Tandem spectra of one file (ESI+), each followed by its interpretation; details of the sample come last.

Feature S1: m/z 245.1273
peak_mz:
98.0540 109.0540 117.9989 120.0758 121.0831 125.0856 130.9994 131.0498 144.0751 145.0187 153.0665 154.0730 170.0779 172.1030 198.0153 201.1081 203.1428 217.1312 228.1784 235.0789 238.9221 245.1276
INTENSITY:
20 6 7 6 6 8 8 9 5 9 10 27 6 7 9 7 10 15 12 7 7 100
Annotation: Best ion formula, uncertain: C14H17N2O2+. A better scan would help confirm this. tR 5.6 min.

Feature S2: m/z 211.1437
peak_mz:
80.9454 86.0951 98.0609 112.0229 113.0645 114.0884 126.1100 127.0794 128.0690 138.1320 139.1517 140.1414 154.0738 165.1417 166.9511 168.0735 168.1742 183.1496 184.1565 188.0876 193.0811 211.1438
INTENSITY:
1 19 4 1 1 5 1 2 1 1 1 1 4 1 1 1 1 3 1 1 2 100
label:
- [C5H12N+] [C5H8NO+] - - - - - [C6H10NO2+ (C5H9N lost)] - - [C9H18N+ (C2HNO2 lost)] - - - - - [C10H19N2O+ (CO lost)] - - - [C11H19N2O2+ precursor]
Annotation: Tentatively Cyclo(proline-leucine), CC(C)CC1NC(=O)C2CCCN2C1=O or a related isomer (C11H18N2O2, [M+H]+). Class: Carboxylic acids and derivatives. Confidence 0.57. tR 5.9 min.
Structure candidates for C11H18N2O2 [M+H]+, most likely first: Cyclo(proline-leucine), CC(C)CC1NC(=O)C2CCCN2C1=O (0.57); CCCCC1NC(=O)C2CCCN2C1=O (0.11); none of these (0.32)

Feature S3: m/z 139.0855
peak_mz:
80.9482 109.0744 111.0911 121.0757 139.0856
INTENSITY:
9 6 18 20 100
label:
- [C6H9N2+ (CH2O lost)] [C6H11N2+ (CO lost)] [C7H9N2+ (H2O lost)] [C7H11N2O+ precursor]
Annotation: Likely formula C7H10N2O ([M+H]+, ion C7H11N2O+). Confidence 0.79. tR 5.9 min.
Structure candidates for C7H10N2O [M+H]+, most likely first: 2-[(E)-but-2-enyl]-1,4-dihydroimidazol-5-one, CC=CCC1=NCC(=O)N1 (0.37); 3-(2-methyl-1H-imidazol-5-yl)prop-2-en-1-ol, Cc1ncc(C=CCO)[nH]1 (0.08); 1,7-diazaspiro[4.4]non-8-en-6-one, O=C1NC=CC12CCCN2 (0.06); none of these (0.49)

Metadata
Acquired on: maXis 4G
Run type: blank
Title: AMG Bloom Attack
